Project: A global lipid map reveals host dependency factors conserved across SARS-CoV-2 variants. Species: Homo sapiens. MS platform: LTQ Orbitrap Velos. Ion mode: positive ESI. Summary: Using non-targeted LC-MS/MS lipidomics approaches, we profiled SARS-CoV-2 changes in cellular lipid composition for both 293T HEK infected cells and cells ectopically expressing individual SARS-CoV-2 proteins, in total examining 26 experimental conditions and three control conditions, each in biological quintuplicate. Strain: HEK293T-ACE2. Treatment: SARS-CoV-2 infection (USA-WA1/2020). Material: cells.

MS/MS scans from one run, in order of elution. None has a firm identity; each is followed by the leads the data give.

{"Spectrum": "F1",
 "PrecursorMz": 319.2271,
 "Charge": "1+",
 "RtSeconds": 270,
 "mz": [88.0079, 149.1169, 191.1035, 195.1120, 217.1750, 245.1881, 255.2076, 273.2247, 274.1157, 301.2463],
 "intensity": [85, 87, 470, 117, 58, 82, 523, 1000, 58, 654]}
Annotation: Best ion formula, uncertain: C20H31O3+. Some main peaks are unassigned, so the spectrum may be mixed.

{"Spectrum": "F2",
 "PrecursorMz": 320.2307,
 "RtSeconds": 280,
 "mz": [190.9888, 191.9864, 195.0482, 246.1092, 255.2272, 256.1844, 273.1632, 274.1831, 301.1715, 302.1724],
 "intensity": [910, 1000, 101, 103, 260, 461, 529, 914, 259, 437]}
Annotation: Best ion formula, uncertain: C20H31O3+. The selected precursor is its M+1 isotope peak.

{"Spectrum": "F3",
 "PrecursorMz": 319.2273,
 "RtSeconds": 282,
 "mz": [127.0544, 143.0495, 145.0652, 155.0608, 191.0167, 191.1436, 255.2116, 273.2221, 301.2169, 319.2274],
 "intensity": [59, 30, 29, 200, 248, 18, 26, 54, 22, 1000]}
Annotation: C20H31O3+; most likely C20H30O3 as [M+H]+. No structure assigned.

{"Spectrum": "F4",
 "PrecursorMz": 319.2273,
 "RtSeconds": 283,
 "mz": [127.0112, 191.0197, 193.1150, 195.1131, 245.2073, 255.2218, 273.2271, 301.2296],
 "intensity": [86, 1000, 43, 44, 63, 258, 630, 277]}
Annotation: The ion is C20H31O3+. A better scan would help confirm this. Some main peaks are unassigned, so the spectrum may be mixed.

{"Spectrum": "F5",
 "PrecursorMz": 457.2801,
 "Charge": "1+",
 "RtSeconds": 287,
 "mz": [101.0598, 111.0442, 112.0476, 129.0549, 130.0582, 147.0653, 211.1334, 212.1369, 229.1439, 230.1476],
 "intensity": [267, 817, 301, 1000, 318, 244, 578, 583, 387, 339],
 "assignment": ["C5H9O2+", "C6H7O2+", "", "C6H9O3+", "", "C6H11O4+", "C12H19O3+", "", "C12H21O4+", ""]}
Annotation: Best ion formula, uncertain: C24H41O8+. Confidence 0.54.

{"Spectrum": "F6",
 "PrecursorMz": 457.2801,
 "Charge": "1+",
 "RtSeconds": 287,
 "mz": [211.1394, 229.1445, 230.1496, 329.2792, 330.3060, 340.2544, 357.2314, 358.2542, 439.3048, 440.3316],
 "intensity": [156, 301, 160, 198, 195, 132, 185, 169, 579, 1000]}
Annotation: Best ion formula, uncertain: C24H41O8+. A better scan would help confirm this. Some main peaks are unassigned, so the spectrum may be mixed.

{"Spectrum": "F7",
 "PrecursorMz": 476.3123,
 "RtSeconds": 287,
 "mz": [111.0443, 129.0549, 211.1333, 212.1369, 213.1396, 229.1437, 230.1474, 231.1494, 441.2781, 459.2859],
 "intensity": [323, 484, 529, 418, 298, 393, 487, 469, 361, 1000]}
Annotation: Precursor loses NH3 to 459.2859. By mass alone: 129.0549 C6H9O3+, 111.0443 C6H7O2+. Formula: undetermined. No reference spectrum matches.

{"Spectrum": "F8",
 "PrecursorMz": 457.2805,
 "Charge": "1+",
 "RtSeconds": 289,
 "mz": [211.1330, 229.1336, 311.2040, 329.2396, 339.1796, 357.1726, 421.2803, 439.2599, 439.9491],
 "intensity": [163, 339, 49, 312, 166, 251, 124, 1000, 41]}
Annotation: Best ion formula, uncertain: C24H41O8+. A better scan would help confirm this. Some main peaks are unassigned, so the spectrum may be mixed.

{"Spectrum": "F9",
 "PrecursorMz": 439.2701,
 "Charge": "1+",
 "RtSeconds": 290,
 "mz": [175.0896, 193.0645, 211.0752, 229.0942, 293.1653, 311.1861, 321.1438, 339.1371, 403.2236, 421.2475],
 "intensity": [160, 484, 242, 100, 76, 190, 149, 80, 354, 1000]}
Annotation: The ion is C24H39O7+. A better scan would help confirm this. Some main peaks are unassigned, so the spectrum may be mixed.

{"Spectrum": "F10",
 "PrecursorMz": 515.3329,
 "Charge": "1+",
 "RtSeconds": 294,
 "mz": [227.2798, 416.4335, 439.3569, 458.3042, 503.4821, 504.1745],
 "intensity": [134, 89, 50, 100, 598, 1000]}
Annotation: The ion is C26H47N2O8+. This ion alone may not settle the call. Some main peaks are unassigned, so the spectrum may be mixed.

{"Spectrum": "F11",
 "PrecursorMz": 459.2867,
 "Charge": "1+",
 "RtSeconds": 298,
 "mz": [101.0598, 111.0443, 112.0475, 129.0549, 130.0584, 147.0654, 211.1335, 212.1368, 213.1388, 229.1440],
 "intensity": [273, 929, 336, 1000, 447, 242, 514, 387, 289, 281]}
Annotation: Best ion formula, uncertain: C24H41O8+. The selected precursor is its M+2 isotope peak. Confidence 0.71.

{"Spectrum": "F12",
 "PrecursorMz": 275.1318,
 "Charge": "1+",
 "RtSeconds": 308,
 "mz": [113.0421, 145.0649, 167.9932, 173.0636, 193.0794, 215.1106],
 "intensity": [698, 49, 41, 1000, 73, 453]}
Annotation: Precursor loses C2H4O2 to 215.1106. Ranked ion formulas (unconfirmed): C13H23O4S+ 0.61. The first would be C13H22O4S as [M+H]+. Assuming C13H23O4S+: fragment formulas: 215.1106 C11H19O2S+, 173.0636 C8H13O2S+, 145.0649 C10H9O+, 113.0421 C6H9S+. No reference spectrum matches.

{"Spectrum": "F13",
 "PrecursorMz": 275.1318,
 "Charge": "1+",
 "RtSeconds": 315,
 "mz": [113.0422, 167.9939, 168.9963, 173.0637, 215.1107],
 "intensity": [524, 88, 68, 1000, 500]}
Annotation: Precursor loses C2H4O2 to 215.1107. Ranked ion formulas (unconfirmed): C13H23O4S+ 0.48. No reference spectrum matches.

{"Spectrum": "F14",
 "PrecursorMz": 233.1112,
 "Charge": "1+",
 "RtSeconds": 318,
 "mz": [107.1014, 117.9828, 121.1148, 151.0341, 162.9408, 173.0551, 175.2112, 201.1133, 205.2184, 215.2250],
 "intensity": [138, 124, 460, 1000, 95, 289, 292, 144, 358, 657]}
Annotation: The ion is C13H17N2S+. A better scan would help confirm this. Some main peaks are unassigned, so the spectrum may be mixed.

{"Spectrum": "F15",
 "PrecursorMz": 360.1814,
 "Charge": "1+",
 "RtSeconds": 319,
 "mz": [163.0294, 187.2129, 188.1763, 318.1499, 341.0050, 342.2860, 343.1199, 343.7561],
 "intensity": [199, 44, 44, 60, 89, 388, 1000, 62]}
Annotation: Best ion formula, uncertain: C20H26NO5+. A better scan would help confirm this. Some main peaks are unassigned, so the spectrum may be mixed.

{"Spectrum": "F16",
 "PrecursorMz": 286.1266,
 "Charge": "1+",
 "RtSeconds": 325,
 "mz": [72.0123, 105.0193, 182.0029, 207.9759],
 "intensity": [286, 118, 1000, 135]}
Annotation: The ion is C17H20NOS+. A better scan would help confirm this. Some main peaks are unassigned, so the spectrum may be mixed.

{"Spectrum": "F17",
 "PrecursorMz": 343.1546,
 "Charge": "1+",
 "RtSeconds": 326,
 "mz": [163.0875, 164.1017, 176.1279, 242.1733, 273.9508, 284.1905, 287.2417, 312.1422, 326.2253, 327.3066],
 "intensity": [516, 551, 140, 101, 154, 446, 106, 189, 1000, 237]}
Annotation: Best ion formula, uncertain: C20H23O5+. A better scan would help confirm this. Some main peaks are unassigned, so the spectrum may be mixed.

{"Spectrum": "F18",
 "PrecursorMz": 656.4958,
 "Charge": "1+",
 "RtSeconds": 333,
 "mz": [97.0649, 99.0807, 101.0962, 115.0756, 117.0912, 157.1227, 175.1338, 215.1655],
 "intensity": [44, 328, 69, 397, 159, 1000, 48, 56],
 "assignment": ["C6H9O+", "C6H11O+", "C6H13O+", "C6H11O2+", "C6H13O2+", "C9H17O2+", "C9H19O3+", "C12H23O3+"]}
Annotation: C33H70NO11+; most likely C33H66O11 as [M+NH4]+. No structure assigned. Confidence 0.81.
Ranked candidates for C33H66O11 [M+NH4]+: C=CCOCC(C)OCC(C)OCC(C)OCC(C)OCC(C)OCC(C)OCC(C)OCC(C)OCC(C)OCC(C)O (in silico), p=0.09 | C=CCOC(C)COC(C)COC(C)COC(C)COC(C)COC(C)COC(C)COC(C)COC(C)COC(C)CO (in silico), p=0.06 | C=CCOCCCOCCCOCCCOCCCOCCCOCCCOCCCOCCCOCCCOCC(C)O, p=0.05 | CCC(C)(C)C(=O)OCC(C)OCC(C)OCC(C)OCC(C)OCC(C)OCC(C)OCC(C)OCC(C)OCC(C)O, p=0.03 | not listed, p=0.77

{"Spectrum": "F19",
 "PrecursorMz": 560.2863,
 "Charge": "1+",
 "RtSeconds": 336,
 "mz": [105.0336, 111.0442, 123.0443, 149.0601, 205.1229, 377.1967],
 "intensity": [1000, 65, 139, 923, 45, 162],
 "assignment": ["C7H5O+", "C6H7O2+", "C7H7O2+", "C9H9O2+", "C13H17O2+", "C21H29O6+"]}
Annotation: C30H42NO9+; most likely C30H38O9 as [M+NH4]+. No structure assigned. Confidence 0.82.

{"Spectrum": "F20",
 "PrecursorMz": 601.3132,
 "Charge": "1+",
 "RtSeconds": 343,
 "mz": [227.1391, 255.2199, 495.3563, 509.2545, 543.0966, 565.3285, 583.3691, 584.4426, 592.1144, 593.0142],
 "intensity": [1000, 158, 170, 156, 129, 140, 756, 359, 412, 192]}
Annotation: Best ion formula, uncertain: C32H45N2O9+. This ion alone may not settle the call. Some main peaks are unassigned, so the spectrum may be mixed.

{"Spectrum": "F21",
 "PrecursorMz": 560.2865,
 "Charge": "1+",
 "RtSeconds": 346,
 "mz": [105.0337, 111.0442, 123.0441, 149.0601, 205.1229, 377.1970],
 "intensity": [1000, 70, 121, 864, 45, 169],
 "assignment": ["C7H5O+", "C6H7O2+", "C7H7O2+", "C9H9O2+", "C13H17O2+", "C21H29O6+"]}
Annotation: C30H42NO9+; most likely C30H38O9 as [M+NH4]+. No structure assigned. Confidence 0.82.

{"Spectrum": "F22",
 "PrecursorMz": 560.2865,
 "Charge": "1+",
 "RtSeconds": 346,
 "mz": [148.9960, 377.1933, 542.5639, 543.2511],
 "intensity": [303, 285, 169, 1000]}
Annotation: Best ion formula, uncertain: C30H42NO9+. A better scan would help confirm this.

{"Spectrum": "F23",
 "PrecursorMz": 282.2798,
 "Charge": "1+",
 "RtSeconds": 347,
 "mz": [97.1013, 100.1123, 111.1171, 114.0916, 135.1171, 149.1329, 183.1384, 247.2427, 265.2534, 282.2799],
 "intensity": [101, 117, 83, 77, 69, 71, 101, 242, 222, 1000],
 "assignment": ["C7H13+", "C6H14N+", "C8H15+", "C6H12NO+", "C10H15+", "C11H17+", "", "C18H31+ (H2O + NH3 lost)", "C18H33O+ (NH3 lost)", "precursor"]}
Annotation: Tentatively the lipid FA 18:1 amide (C18H35NO, [M+H]+). Confidence 0.52.

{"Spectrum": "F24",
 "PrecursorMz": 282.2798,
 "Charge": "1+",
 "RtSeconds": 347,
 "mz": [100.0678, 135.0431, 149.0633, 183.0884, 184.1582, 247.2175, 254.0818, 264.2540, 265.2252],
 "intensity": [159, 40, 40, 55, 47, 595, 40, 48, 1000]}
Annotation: Best ion formula, uncertain: C18H36NO+. Some main peaks are unassigned, so the spectrum may be mixed.

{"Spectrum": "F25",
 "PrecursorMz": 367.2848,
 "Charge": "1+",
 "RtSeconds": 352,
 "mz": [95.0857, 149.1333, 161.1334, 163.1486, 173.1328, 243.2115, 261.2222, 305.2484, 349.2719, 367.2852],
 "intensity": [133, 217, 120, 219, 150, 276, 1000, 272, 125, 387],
 "assignment": ["C7H11+", "C11H17+", "C12H17+", "C12H19+", "C13H17+", "", "C18H29O+", "C20H33O2+ (C2H6O2 lost)", "", "precursor"]}
Annotation: Tentatively CCCCCC=CCC=CCC=CCCCCC(=O)OCCOCCO or a related isomer (C22H38O4, [M+H]+). Likely class: Fatty Acyls. Confidence 0.51.
Ranked candidates for C22H38O4 [M+H]+: CCCCCC=CCC=CCC=CCCCCC(=O)OCCOCCO, p=0.42 | CCC=CCC=CCC=CCCCCCCCC(=O)OC(CO)COC, p=0.12 | not listed, p=0.46

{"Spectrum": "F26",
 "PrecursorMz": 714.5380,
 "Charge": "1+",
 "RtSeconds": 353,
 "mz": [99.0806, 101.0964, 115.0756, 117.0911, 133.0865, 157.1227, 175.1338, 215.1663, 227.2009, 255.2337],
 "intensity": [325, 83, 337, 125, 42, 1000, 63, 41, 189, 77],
 "assignment": ["C6H11O+", "C6H13O+", "C6H11O2+", "C6H13O2+", "C6H13O3+", "C9H17O2+", "C9H19O3+", "", "C14H27O2+", ""]}
Annotation: Best ion formula, uncertain: C36H76NO12+. Confidence 0.69.
Ranked candidates for C36H72O12 [M+NH4]+: C=CCOCC(C)OCC(C)OCC(C)OCC(C)OCC(C)OCC(C)OCC(C)OCC(C)OCC(C)OCC(C)OCC(C)O (in silico), p=0.17 | not listed, p=0.83

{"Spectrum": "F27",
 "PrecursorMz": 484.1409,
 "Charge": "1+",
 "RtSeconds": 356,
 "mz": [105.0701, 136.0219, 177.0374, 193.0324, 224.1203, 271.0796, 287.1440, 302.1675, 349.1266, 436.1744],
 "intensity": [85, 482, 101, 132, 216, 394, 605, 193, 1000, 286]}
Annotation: Ranked ion formulas (unconfirmed): C23H27NNaO7S+ 0.50. The first would be C23H27NO7S as [M+Na]+. Assuming C23H27NNaO7S+: fragment formulas: 436.1744 C23H27NNaO6+, 136.0219 C7H6NS+, 105.0701 C8H9+. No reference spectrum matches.

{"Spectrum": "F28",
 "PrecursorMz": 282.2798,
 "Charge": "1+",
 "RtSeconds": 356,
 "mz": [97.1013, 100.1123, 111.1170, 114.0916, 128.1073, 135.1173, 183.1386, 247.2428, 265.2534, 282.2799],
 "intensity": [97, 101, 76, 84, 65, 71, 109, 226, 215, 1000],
 "assignment": ["C7H13+", "C6H14N+", "C8H15+", "C6H12NO+", "C7H14NO+", "C10H15+", "", "C18H31+ (H2O + NH3 lost)", "C18H33O+ (NH3 lost)", "precursor"]}
Annotation: Tentatively the lipid FA 18:1 amide (C18H35NO, [M+H]+). Confidence 0.59.

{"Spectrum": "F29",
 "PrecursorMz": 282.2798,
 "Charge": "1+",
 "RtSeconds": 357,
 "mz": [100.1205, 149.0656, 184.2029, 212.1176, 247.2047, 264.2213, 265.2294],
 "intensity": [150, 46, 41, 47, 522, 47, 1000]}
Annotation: Best ion formula, uncertain: C18H36NO+. Some main peaks are unassigned, so the spectrum may be mixed.

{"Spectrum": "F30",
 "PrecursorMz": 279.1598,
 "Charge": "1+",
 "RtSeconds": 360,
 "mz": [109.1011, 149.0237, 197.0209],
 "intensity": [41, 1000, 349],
 "assignment": ["C8H13+", "C8H5O3+", ""]}
Annotation: C16H23O4+; most likely C16H22O4 as [M+H]+. No structure assigned. Likely class: Benzene and substituted derivatives. Confidence 0.89.
Ranked candidates for C16H22O4 [M+H]+: Dibutyl phthalate, CCCCOC(=O)c1ccccc1C(=O)OCCCC, p=0.10 | Diisobutyl phthalate, CC(C)COC(=O)c1ccccc1C(=O)OCC(C)C, p=0.05 | Octyl hydrogen phthalate, CCCCCCCCOC(=O)c1ccccc1C(=O)O, p=0.04 | not listed, p=0.81

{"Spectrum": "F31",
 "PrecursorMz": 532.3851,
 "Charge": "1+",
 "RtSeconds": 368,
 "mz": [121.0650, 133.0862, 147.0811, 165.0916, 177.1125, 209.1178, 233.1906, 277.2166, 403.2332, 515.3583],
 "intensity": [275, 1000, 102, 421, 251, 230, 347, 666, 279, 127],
 "assignment": ["C8H9O+", "", "C10H11O+", "C10H13O2+", "", "C12H17O3+", "C16H25O+ from *CCOc1ccc(C(C)(C)CC(C)(C)C)cc1", "C18H29O2+ from *CCOCCOc1ccc(C(C)(C)CC(C)(C)C)cc1", "C20H35O8+ from *c1ccc(OCCOCCOCCOCCOCCOCCOCCO)cc1", "C28H51O8+ (NH3 lost)"]}
Annotation: [M+NH4]+ of C28H50O8, probably CC(C)(C)CC(C)(C)c1ccc(OCCOCCOCCOCCOCCOCCOCCO)cc1. Likely class: Benzene and substituted derivatives. Confidence 0.74.
Ranked candidates for C28H50O8 [M+NH4]+: CC(C)(C)CC(C)(C)c1ccc(OCCOCCOCCOCCOCCOCCOCCO)cc1, p=0.74 | not listed, p=0.26

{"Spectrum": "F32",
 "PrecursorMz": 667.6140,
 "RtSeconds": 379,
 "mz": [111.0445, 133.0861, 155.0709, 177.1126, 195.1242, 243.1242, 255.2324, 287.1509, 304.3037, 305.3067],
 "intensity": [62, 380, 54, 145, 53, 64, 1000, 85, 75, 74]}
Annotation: By mass alone: 155.0709 C8H11O3+, 133.0861 C6H13O3+, 111.0445 C6H7O2+. Possible markers: 133.0861 (polyethylene glycol unit). Formula: undetermined. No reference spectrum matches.

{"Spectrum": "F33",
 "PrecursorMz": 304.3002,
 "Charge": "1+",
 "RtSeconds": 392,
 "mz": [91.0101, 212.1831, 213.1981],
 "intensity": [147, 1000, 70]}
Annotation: Best ion formula, uncertain: C21H38N+. Some main peaks are unassigned, so the spectrum may be mixed.

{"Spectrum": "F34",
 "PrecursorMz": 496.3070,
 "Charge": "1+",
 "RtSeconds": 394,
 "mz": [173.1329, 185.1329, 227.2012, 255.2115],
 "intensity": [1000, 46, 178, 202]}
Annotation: Ranked ion formulas (unconfirmed): C30H42NO5+ 0.87. Assuming C30H42NO5+: fragments: 255.2115 C19H27+, 227.2012 C14H27O2+, 185.1329 C14H17+, 173.1329 C13H17+. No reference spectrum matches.
